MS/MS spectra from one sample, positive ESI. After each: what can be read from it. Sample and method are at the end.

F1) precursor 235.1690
MODERATE, 5-25%: 190.0310; 123.1167 [C9H15+]; 217.0417; 184.0627
MAJOR, 25-100%: 235.1687 [C15H23O2+ precursor]; 57.0706 [C4H9+]; 179.1066 [C11H15O2+ (C4H8 lost)]
Call: [M+H]+ of C15H22O2; a weak lead is 3,5-Ditert-butyl-4-hydroxybenzaldehyde, CC(C)(C)c1cc(C=O)cc(C(C)(C)C)c1O or something close to it. Retention time: 2.3 min.
Possible structures for C15H22O2 [M+H]+ (probability): 3,5-Ditert-butyl-4-hydroxybenzaldehyde, CC(C)(C)c1cc(C=O)cc(C(C)(C)C)c1O: 49%; 3,5-Di-tert-butylsalicylaldehyde, CC(C)(C)c1cc(C=O)c(O)c(C(C)(C)C)c1: 9%; not listed: 42%

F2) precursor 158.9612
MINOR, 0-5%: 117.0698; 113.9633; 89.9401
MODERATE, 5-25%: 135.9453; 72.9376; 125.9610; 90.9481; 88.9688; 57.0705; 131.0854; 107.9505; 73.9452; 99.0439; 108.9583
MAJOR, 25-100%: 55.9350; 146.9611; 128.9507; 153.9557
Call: Reads as inorganic or metal-containing ion. Retention time: 2.2 min.

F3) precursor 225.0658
MINOR, 0-5%: 197.0709 [C12H9N2O+ (CO lost)]
MODERATE, 5-25%: 179.0602 [C12H7N2+ (CH2O2 lost)]
MAJOR, 25-100%: 225.0654 [C13H9N2O2+ precursor]; 207.0551 [C13H7N2O+ (H2O lost)]
Call: Likely phenazine-1-carboxylic acid, O=C(O)c1cccc2nc3ccccc3nc12 (C13H8N2O2, [M+H]+). Likely class: Diazanaphthalenes. Retention time: 2.4 min.
Possible structures for C13H8N2O2 [M+H]+ (probability): phenazine-1-carboxylic acid, O=C(O)c1cccc2nc3ccccc3nc12: 90%; not listed: 10%

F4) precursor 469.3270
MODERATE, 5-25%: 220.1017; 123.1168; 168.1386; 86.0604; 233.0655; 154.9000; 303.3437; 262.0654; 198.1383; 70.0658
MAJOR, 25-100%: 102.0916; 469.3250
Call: Low-mass fragments fit 168.1386 C10H18NO+, 123.1168 C9H15+, 102.0916 C5H12NO+, 86.0604 C4H8NO+. Tentative formulas, best first: C25H45N2O6+ (51% of fragment height). Retention time: 2.4 min.

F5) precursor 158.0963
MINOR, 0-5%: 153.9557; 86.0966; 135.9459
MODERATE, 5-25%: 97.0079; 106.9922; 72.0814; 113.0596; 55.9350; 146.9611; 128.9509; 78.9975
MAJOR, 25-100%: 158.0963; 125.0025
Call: No annotation. Retention time: 2.2 min.

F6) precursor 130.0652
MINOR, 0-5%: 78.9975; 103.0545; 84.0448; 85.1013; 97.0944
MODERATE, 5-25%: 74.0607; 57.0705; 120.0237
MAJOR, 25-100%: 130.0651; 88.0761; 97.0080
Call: Ion formula C9H8N+; adduct and structure open. Retention time: 2.4 min.

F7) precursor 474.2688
MINOR, 0-5%: 224.2390; 224.2596; 142.1228 [C8H16NO+]; 95.0609
MODERATE, 5-25%: 123.1170 [C9H15+]; 84.0808 [C5H10N+]; 81.0702 [C6H9+]; 76.0761 [C3H10NO+]; 70.0656 [C4H8N+]; 159.0650 [C7H11O4+]; 474.2697 [C23H40NO9+ precursor]; 260.1480
MAJOR, 25-100%: 116.1070 [C6H14NO+]
Call: Best ion formula, uncertain: C23H40NO9+. Retention time: 2.2 min.

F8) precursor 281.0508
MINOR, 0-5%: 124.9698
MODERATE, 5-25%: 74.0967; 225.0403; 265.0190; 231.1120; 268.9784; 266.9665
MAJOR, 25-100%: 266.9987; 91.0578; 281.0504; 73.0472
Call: Reads as siloxane background ion. Retention time: 2.3 min.

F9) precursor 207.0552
MINOR, 0-5%: 161.1320; 165.1129; 166.0978; 119.0856; 123.0805
MODERATE, 5-25%: 207.0553 [C13H7N2O+ precursor]; 197.0708; 95.0856
MAJOR, 25-100%: 179.0602 [C12H7N2+ (CO lost)]
Call: Likely phenazine-1-carboxylic acid, O=C(O)c1cccc2nc3ccccc3nc12 (C13H8N2O2, [M+H-H2O]+). Likely class: Diazanaphthalenes. A better scan would help confirm this. Retention time: 2.4 min.
Possible structures for C13H8N2O2 [M+H-H2O]+ (probability): phenazine-1-carboxylic acid, O=C(O)c1cccc2nc3ccccc3nc12: 81%; phenazin-1-yl formate, O=COc1cccc2nc3ccccc3nc12: 7%; not listed: 12%

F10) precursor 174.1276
MINOR, 0-5%: 88.0219; 146.0959 [C10H12N+ (C2H4 lost)]; 57.0340; 57.0704 [C4H9+]; 144.0806 [C10H10N+ (C2H6 lost)]; 156.0444; 146.0819; 169.0350; 158.0955
MODERATE, 5-25%: 118.0652 [C8H8N+ (C4H8 lost)]; 146.0595; 159.1039 [C11H13N+•]; 145.0883 [C10H11N+•]
MAJOR, 25-100%: 174.1275 [C12H16N+ precursor]; 132.0808 [C9H10N+ (C3H6 lost)]
Call: [M+H]+ of C12H15N; probably 2,2,4-Trimethyl-1,2-dihydroquinoline, CC1=CC(C)(C)Nc2ccccc21 or a near isomer. Retention time: 2.2 min.
Possible structures for C12H15N [M+H]+ (probability): 2,2,4-Trimethyl-1,2-dihydroquinoline, CC1=CC(C)(C)Nc2ccccc21: 38%; not listed: 62%

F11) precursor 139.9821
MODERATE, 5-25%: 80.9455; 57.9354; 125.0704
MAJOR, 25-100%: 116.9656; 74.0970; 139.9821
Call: Reads as inorganic or metal-containing ion. Retention time: 2.3 min.

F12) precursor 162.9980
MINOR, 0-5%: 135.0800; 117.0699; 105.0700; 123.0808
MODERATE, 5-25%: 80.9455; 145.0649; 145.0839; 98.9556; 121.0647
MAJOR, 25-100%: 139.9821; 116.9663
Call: Reads as inorganic or metal-containing ion. Retention time: 2.4 min.

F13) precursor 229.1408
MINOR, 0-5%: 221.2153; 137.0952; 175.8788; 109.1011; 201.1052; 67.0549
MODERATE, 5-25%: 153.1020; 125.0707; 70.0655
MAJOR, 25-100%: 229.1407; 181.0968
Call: Low-mass fragments fit 153.1020 C8H13N2O+, 70.0655 C4H8N+. Retention time: 2.3 min.

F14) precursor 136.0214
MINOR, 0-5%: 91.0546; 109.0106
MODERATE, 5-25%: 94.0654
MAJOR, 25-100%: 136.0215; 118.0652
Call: Best ion formula, uncertain: C7H6NS+. This spectrum alone may not be enough to confirm it. Retention time: 2.2 min.

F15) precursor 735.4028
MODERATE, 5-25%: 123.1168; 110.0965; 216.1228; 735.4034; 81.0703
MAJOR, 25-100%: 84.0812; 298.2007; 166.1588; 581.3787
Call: Low-mass fragments fit 166.1588 C11H20N+, 123.1168 C9H15+, 110.0965 C7H12N+, 84.0812 C5H10N+, 81.0703 C6H9+. Possible markers: 84.0812 (lysine or pipecolate immonium). Retention time: 2.1 min.

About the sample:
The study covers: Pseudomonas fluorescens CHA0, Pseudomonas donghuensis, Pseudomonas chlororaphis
Instrument: Q Exactive HF
Preparation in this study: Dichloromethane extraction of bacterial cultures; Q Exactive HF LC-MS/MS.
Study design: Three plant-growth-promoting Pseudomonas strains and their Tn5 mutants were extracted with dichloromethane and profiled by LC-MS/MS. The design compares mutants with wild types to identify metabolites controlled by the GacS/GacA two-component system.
Extract: dichloromethane
Project: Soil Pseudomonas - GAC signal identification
